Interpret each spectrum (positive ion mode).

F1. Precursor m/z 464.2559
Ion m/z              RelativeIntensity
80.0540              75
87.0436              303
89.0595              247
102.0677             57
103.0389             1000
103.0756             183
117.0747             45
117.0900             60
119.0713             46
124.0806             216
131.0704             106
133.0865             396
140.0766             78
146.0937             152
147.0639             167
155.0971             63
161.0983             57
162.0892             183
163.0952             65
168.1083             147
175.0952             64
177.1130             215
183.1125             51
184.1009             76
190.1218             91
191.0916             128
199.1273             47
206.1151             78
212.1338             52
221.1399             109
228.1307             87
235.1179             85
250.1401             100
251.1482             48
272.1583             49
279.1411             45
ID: Fragments with one fitting formula: 103.0389 C4H7O3+, 89.0595 C4H9O2+, 87.0436 C4H7O2+. It comes off at 3.4 min.

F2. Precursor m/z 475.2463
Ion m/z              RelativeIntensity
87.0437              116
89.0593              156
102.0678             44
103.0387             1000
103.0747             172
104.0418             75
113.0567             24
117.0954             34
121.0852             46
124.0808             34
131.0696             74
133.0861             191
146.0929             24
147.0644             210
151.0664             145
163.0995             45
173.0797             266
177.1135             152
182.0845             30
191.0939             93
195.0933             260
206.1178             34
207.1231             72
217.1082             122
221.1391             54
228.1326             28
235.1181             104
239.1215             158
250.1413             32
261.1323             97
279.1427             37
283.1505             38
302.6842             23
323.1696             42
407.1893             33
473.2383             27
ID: Probably not a sample metabolite as such: magnesium adduct ion, MgC15H39N4O11+. It comes off at 3.4 min.

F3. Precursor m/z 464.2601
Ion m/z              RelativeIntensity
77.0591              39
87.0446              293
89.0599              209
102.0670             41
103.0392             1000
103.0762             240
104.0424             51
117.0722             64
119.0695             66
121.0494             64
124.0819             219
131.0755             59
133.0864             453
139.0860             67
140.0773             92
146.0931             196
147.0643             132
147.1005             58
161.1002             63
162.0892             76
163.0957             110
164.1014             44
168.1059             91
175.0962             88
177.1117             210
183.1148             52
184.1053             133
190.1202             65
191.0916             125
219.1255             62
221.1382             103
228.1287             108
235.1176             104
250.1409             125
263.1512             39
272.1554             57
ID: Fragments with one fitting formula: 103.0392 C4H7O3+, 89.0599 C4H9O2+, 87.0446 C4H7O2+. It comes off at 3.4 min.

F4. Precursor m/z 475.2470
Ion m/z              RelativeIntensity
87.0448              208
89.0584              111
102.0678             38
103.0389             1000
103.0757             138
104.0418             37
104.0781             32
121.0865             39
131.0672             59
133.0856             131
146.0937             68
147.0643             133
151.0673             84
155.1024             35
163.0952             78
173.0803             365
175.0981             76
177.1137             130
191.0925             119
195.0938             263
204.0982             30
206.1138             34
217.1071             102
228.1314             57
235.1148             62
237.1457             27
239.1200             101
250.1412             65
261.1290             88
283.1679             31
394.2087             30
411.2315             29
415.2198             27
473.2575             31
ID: Probably not a sample metabolite as such: magnesium adduct ion, MgC15H39N4O11+. It comes off at 3.4 min.

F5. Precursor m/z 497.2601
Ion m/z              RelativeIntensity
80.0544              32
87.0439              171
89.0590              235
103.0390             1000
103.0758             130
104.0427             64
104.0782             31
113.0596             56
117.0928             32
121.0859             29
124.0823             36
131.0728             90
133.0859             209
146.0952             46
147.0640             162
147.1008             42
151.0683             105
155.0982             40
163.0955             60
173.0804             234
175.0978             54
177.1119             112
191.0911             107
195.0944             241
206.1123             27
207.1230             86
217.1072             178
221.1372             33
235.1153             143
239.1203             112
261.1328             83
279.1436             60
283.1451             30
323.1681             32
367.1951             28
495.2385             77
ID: Fragments with one fitting formula: 103.0390 C4H7O3+, 89.0590 C4H9O2+, 87.0439 C4H7O2+. It comes off at 3.4 min.

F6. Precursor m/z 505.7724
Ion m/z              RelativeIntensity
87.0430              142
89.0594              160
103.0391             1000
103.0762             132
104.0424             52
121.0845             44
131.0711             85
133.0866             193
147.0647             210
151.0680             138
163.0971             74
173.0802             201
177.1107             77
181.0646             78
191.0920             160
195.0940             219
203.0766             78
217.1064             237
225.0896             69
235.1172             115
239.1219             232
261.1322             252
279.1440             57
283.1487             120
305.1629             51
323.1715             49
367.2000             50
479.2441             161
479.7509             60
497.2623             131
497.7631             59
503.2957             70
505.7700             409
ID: Fragments with one fitting formula: 103.0391 C4H7O3+, 89.0594 C4H9O2+, 87.0430 C4H7O2+. It comes off at 3.4 min.

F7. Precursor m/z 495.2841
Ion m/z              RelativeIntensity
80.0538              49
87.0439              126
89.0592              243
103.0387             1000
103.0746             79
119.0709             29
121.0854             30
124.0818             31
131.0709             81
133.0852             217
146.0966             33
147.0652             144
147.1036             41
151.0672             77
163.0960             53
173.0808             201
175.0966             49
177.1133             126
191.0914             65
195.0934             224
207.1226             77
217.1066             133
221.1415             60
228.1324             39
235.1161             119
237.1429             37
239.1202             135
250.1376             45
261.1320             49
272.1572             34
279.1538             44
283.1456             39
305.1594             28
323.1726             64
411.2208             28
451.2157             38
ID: Fragments with one fitting formula: 103.0387 C4H7O3+, 89.0592 C4H9O2+, 87.0439 C4H7O2+. Tentative formulas, best first: C25H45NaO6P+ 0.33. It comes off at 3.4 min.

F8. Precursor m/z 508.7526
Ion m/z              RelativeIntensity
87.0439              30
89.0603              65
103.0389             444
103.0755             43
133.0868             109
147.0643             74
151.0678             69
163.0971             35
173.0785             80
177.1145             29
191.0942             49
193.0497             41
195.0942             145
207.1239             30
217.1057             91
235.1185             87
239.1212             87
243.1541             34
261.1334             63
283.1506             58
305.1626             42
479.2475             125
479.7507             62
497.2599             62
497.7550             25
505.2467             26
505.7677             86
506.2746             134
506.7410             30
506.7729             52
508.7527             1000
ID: Fragments with one fitting formula: 103.0755 C5H11O2+, 103.0389 C4H7O3+, 89.0603 C4H9O2+. It comes off at 3.4 min.

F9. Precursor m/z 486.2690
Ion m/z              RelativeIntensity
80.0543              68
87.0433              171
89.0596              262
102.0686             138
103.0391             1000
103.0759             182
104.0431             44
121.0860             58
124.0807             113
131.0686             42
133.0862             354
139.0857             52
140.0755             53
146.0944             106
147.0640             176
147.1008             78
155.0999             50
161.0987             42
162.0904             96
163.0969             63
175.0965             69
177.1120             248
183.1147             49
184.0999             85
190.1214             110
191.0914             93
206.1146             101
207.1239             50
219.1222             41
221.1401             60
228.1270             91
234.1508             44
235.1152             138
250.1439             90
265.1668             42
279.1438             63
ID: Fragments with one fitting formula: 103.0759 C5H11O2+, 103.0391 C4H7O3+, 89.0596 C4H9O2+. It comes off at 3.4 min.

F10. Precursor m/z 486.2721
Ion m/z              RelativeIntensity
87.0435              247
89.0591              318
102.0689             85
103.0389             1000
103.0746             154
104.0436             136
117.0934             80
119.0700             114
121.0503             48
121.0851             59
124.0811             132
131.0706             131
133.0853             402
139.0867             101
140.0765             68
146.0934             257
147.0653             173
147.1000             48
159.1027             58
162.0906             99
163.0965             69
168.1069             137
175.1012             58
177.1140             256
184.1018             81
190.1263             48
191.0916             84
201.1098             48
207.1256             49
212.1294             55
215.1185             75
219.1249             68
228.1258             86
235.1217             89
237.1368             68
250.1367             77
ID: Fragments with one fitting formula: 103.0389 C4H7O3+, 89.0591 C4H9O2+, 87.0435 C4H7O2+. It comes off at 3.4 min.

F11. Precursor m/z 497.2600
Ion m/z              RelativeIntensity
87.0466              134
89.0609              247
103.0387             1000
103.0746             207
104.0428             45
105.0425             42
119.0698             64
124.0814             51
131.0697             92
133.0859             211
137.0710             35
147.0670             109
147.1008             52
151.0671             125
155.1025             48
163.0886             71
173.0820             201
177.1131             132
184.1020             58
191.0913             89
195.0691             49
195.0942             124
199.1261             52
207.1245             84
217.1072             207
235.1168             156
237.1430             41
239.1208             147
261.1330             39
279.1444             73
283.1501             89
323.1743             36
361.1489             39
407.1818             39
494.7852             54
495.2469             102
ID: Fragments with one fitting formula: 119.0698 C5H11O3+, 103.0387 C4H7O3+. It comes off at 3.4 min.

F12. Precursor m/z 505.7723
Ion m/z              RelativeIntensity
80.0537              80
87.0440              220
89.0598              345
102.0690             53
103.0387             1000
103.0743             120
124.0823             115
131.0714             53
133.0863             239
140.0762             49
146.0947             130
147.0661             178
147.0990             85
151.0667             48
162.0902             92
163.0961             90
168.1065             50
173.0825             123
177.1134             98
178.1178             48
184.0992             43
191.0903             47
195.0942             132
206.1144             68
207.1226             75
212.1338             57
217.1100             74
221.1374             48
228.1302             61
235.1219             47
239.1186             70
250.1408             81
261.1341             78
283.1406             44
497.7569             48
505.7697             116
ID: Fragments with one fitting formula: 103.0387 C4H7O3+, 89.0598 C4H9O2+, 87.0440 C4H7O2+. It comes off at 3.4 min.

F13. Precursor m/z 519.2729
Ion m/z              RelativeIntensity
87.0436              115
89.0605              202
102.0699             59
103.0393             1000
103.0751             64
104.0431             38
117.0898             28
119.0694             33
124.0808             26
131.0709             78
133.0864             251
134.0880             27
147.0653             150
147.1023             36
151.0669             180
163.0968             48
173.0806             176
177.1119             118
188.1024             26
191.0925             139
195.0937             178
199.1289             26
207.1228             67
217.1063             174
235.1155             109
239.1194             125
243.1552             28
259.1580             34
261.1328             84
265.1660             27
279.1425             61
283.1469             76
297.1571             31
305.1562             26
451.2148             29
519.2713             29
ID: Fragments with one fitting formula: 103.0393 C4H7O3+, 89.0605 C4H9O2+, 87.0436 C4H7O2+. It comes off at 3.4 min.

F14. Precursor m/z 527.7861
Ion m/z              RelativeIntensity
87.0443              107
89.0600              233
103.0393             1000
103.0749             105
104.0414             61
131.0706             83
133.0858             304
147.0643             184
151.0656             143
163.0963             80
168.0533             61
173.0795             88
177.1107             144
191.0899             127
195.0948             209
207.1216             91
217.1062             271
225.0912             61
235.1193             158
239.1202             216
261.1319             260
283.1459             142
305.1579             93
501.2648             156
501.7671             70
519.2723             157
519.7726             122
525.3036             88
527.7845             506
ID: Fragments with one fitting formula: 103.0393 C4H7O3+, 89.0600 C4H9O2+, 87.0443 C4H7O2+. It comes off at 3.4 min.

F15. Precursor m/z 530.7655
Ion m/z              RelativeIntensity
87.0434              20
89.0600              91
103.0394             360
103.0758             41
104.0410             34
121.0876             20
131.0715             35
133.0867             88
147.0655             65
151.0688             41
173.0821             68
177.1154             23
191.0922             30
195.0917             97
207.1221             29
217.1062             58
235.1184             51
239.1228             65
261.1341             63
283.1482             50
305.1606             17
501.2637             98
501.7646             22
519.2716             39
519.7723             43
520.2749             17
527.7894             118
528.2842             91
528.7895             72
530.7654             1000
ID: Fragments with one fitting formula: 103.0758 C5H11O2+, 103.0394 C4H7O3+, 89.0600 C4H9O2+. It comes off at 3.4 min.

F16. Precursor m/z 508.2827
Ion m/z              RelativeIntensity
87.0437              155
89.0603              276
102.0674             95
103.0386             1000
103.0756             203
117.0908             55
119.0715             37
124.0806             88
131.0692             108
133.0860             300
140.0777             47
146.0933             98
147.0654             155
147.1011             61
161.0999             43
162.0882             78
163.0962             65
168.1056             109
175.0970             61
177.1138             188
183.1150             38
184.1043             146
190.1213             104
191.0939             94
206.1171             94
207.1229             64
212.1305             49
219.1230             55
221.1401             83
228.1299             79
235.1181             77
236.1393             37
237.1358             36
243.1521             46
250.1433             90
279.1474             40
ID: Fragments with one fitting formula: 103.0756 C5H11O2+, 103.0386 C4H7O3+, 89.0603 C4H9O2+. It comes off at 3.4 min.

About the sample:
Sample origin: Homo sapiens
Instrument: maXis impact HD
Sample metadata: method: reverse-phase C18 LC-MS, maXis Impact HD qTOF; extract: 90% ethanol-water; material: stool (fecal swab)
Project: American Gut Phase 1 - Metabolomics
Accession: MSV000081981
